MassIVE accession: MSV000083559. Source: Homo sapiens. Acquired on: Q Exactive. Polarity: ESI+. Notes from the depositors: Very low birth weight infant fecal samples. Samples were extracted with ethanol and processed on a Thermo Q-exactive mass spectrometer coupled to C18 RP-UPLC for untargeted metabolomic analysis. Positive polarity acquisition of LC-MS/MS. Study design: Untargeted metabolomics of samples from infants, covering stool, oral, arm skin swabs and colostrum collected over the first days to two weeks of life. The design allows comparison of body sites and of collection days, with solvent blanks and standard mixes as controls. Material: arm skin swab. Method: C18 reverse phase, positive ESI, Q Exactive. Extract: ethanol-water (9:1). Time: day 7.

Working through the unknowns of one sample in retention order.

{"title": "F1", "pepmass": 579.1667, "rtSec": 112, "precursorCharge": "1+", "mass": [87.044, 89.060, 123.044, 151.040, 167.071, 181.050, 205.047, 236.066, 237.074, 281.135, 283.151, 295.149, 303.086, 307.115, 321.131, 323.147, 365.083, 579.168], "i": [4, 9, 3, 2, 3, 11, 9, 4, 10, 7, 10, 2, 4, 4, 4, 3, 4, 100], "label": ["C4H7O2+", "C4H9O2+", "C7H7O2+", "C8H7O3+", "C9H11O3+", "C9H9O4+", "C9H10NaO4+", "C10H13NaO5+•", "C10H14NaO5+", "C13H22NaO5+", "C13H24NaO5+", "C23H19+", "C16H15O6+", "C14H20NaO6+", "C15H22NaO6+", "C15H24NaO6+", "C15H18NaO9+", "precursor"]}
ID: Best ion formula, uncertain: C25H32NaO14+. A better scan would help confirm this.

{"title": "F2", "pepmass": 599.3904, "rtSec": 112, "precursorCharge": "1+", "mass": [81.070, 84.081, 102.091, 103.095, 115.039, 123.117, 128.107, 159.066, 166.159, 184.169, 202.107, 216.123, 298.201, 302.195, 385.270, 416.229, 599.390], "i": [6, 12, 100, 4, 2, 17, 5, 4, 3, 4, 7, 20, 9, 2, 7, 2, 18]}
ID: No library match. Tentative formulas, best first: C31H55N2O9+, score 0.40. By mass alone: 123.117 C9H15+, 102.091 C5H12NO+, 84.081 C5H10N+, 81.070 C6H9+.

{"title": "F3", "pepmass": 432.2805, "rtSec": 112, "precursorCharge": "1+", "mass": [87.044, 89.060, 90.063, 133.086, 134.089, 177.112, 221.139, 415.254, 416.258], "i": [5, 100, 4, 61, 4, 17, 3, 12, 3], "label": ["C4H7O2+", "C4H9O2+ (*CCOCCO)", "", "C6H13O3+ (*CCOCCOCCO)", "", "C8H17O4+ (*CCOCCOCCOCCO)", "", "C18H39O10+ (loss of NH3)", ""]}
ID: [M+NH4]+ of C18H38O10, probably Nonaethylene glycol, OCCOCCOCCOCCOCCOCCOCCOCCOCCO. Likely class: Organooxygen compounds.
Possible structures for C18H38O10 [M+NH4]+ (probability): Nonaethylene glycol, OCCOCCOCCOCCOCCOCCOCCOCCOCCO, p=0.88 | none of these, p=0.12
